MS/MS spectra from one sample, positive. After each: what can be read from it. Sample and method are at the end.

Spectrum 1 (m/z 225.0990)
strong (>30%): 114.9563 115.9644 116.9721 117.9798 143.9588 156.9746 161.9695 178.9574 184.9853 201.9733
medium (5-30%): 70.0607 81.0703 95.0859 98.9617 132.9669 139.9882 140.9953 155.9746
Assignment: Reads as inorganic or metal-containing ion. This scan alone may not settle the call. Estimated probability 0.78. Elutes at 402 s.

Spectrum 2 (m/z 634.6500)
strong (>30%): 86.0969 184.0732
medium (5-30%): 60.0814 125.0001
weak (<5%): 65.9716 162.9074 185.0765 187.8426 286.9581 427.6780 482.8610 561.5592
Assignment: No confident formula. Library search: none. Elutes at 403 s.

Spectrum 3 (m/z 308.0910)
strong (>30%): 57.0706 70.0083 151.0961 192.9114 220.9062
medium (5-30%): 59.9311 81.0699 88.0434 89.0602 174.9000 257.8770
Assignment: No confident formula. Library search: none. Elutes at 404 s.

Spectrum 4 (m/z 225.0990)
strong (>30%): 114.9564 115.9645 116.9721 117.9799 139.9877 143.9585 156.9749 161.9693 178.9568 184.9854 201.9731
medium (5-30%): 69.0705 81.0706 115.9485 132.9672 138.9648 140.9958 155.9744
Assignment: Reads as inorganic or metal-containing ion. This scan alone may not settle the call. Estimated probability 0.78. Elutes at 405 s.

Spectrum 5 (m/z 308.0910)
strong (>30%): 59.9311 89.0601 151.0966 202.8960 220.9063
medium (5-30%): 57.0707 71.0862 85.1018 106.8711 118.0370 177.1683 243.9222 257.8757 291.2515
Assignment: No confident formula. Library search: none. Elutes at 405 s.

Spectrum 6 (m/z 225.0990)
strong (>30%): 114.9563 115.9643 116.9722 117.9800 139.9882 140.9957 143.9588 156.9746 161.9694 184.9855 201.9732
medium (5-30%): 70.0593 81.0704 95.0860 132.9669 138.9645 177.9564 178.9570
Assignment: Reads as inorganic or metal-containing ion. This scan alone may not settle the call. Estimated probability 0.78. Elutes at 406 s.

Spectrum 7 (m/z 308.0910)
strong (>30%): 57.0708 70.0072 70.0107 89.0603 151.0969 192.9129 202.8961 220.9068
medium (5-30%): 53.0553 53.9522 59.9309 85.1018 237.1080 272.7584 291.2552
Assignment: No confident formula. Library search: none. Elutes at 407 s.

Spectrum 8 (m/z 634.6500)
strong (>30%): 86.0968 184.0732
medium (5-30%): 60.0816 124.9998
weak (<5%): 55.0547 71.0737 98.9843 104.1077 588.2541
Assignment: No confident formula. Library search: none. Elutes at 408 s.

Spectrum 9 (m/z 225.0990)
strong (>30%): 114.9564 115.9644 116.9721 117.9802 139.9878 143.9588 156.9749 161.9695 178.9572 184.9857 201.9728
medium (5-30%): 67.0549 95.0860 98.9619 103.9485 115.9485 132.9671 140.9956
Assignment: Reads as inorganic or metal-containing ion. This scan alone may not settle the call. Estimated probability 0.78. Elutes at 408 s.

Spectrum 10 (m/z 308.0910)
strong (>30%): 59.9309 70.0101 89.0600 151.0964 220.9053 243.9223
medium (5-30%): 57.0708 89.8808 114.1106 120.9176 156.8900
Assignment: No confident formula. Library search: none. Elutes at 408 s.

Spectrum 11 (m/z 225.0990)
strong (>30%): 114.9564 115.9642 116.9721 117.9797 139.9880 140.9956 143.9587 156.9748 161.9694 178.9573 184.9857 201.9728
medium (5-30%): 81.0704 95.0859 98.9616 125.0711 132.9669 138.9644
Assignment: Reads as inorganic or metal-containing ion. This scan alone may not settle the call. Estimated probability 0.78. Elutes at 409 s.

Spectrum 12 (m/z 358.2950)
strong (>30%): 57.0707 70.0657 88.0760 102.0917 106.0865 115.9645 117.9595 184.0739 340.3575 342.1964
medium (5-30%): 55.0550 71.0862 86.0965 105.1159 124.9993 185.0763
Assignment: No confident formula. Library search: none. Elutes at 410 s.

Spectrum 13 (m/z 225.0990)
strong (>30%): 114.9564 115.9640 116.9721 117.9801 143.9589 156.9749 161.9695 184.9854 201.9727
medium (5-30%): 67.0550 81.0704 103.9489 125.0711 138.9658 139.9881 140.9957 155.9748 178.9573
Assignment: Reads as inorganic or metal-containing ion. This scan alone may not settle the call. Estimated probability 0.78. Elutes at 410 s.

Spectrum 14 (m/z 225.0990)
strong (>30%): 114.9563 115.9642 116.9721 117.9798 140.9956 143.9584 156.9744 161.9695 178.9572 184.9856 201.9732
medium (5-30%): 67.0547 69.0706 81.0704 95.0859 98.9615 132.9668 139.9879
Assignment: Reads as inorganic or metal-containing ion. This scan alone may not settle the call. Estimated probability 0.78. Elutes at 412 s.

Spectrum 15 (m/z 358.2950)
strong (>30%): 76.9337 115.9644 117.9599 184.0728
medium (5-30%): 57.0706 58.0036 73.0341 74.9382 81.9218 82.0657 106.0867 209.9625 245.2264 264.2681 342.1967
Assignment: No confident formula. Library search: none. Elutes at 412 s.

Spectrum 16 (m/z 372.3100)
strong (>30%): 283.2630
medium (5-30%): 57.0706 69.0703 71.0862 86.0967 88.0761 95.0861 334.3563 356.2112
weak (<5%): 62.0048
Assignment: Tentative composition C21H42NO4+. Estimated probability 0.78. Elutes at 412 s.
Peaks: 57.0706: C4H9+; 69.0703: C5H9+; 71.0862: C5H11+; 86.0967: C5H12N+; 88.0761: C4H10NO+; 95.0861: C7H11+; 283.2630: C18H35O2+ loss of C3H7NO2

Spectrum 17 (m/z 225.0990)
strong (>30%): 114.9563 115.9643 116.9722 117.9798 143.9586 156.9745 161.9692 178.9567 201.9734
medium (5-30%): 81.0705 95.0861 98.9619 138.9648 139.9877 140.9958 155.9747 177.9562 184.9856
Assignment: Reads as inorganic or metal-containing ion. This scan alone may not settle the call. Estimated probability 0.78. Elutes at 413 s.

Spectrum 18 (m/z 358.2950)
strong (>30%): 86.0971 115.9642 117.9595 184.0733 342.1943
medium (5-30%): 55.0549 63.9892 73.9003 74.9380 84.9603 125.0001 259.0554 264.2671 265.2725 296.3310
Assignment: No confident formula. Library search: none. Elutes at 414 s.

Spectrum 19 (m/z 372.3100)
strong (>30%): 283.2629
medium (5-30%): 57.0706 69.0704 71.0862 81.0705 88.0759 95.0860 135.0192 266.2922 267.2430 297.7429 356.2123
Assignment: Tentative composition C21H42NO4+. Estimated probability 0.78. Elutes at 414 s.
Peaks: 57.0706: C4H9+; 69.0704: C5H9+; 71.0862: C5H11+; 81.0705: C6H9+; 88.0759: C4H10NO+; 95.0860: C7H11+; 283.2629: C18H35O2+ loss of C3H7NO2

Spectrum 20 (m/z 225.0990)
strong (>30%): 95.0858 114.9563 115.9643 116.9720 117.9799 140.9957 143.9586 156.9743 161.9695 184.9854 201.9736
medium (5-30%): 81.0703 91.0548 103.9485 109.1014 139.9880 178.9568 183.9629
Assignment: Reads as inorganic or metal-containing ion. This scan alone may not settle the call. Estimated probability 0.78. Elutes at 414 s.

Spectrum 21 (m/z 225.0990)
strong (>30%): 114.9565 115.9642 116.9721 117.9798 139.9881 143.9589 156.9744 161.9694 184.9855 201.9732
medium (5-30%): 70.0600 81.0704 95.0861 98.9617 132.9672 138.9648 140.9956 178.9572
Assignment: Reads as inorganic or metal-containing ion. This scan alone may not settle the call. Estimated probability 0.78. Elutes at 416 s.

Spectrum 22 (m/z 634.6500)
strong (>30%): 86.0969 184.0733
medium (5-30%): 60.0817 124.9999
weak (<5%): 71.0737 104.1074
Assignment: No confident formula. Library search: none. Elutes at 417 s.

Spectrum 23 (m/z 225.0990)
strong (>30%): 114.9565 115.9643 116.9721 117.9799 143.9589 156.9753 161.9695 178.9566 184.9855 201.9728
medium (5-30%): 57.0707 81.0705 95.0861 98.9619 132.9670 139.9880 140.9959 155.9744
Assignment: Reads as inorganic or metal-containing ion. This scan alone may not settle the call. Estimated probability 0.78. Elutes at 417 s.

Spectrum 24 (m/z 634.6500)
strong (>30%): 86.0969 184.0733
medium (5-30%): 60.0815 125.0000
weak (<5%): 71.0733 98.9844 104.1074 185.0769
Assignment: No confident formula. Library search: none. Elutes at 418 s.

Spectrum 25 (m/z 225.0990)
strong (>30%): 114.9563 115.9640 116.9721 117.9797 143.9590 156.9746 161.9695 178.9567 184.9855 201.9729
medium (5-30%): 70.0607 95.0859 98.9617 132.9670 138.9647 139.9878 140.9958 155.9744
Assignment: Reads as inorganic or metal-containing ion. This scan alone may not settle the call. Estimated probability 0.78. Elutes at 418 s.

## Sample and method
Instrument: Q Exactive
Method: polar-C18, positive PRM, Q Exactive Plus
Run type: blank
Data set: Massive UTEP BB Pos PRM 04192019
Repository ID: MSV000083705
